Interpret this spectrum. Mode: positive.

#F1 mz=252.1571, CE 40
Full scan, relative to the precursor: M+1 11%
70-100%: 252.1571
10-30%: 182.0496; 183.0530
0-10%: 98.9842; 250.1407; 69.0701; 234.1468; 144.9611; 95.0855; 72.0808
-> Precursor loses H2O to 234.1468. Small ions: 95.0855 C7H11+, 72.0808 C4H10N+, 69.0701 C5H9+. No formula scored well. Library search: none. Retention time: 5.8 min.

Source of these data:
Organism or sample type: Caenorhabditis elegans
Treatment: heat shock
Method: positive mode
Extract: Unfractionated
Project: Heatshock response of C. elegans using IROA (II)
